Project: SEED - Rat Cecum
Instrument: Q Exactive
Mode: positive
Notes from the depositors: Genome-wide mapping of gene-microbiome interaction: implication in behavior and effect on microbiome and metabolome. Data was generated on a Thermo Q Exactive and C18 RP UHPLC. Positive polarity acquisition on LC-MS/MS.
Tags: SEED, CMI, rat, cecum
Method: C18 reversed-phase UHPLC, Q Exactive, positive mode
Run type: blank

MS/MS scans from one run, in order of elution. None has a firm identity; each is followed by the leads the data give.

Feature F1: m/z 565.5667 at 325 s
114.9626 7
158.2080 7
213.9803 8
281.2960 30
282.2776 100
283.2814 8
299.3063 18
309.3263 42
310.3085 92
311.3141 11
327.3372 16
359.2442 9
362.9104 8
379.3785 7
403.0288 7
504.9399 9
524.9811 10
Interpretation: Tentative composition C36H73N2O2+. This spectrum alone may not be enough to confirm it.

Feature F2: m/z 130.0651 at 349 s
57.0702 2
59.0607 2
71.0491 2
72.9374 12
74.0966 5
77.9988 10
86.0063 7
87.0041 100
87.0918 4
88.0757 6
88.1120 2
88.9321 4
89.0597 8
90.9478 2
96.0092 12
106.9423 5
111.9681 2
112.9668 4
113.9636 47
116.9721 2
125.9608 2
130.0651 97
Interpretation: Unknown.

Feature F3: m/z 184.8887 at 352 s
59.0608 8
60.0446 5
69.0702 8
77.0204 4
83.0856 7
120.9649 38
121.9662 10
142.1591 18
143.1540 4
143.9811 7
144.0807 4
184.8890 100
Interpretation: Reads as inorganic or metal-containing ion.

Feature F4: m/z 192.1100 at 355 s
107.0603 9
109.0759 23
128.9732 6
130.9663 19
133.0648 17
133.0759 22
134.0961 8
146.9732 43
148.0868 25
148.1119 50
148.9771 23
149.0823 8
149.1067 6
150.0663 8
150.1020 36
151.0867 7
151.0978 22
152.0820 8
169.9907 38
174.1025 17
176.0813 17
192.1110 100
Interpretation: Unassigned.

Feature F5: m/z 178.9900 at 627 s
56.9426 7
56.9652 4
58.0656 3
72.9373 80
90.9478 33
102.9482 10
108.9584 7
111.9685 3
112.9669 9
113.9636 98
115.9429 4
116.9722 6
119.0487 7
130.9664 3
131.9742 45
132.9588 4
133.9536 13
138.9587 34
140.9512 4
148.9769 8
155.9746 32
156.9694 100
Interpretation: Reads as inorganic or metal-containing ion.

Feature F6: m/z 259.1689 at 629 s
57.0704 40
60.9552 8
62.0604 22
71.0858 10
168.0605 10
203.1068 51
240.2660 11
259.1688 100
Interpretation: Tentative composition C17H23O2+. This spectrum alone may not be enough to confirm it.
Peaks:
  m/z 259.1688 precursor
  m/z 203.1068 C13H15O2+
  m/z 71.0858 C5H11+
  m/z 57.0704 C4H9+

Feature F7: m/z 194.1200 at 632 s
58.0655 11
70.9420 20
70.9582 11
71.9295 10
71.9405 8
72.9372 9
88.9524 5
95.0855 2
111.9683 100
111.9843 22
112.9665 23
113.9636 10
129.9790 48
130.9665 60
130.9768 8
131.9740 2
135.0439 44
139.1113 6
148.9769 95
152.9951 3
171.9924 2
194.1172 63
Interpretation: Likely formula C11H15NO2 ([M+H]+, ion C11H16NO2+). Much of the strong signal is not assigned to this ion.

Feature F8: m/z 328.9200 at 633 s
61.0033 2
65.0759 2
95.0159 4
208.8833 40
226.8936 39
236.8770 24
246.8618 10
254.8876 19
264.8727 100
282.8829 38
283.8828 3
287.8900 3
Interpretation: Reads as inorganic or metal-containing ion.

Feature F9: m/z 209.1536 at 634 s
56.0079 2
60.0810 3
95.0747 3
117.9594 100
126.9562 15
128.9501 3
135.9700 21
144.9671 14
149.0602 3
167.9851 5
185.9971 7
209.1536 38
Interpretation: Tentative composition C13H21O2+. A better scan would help confirm this. Much of the strong signal is not assigned to this ion.
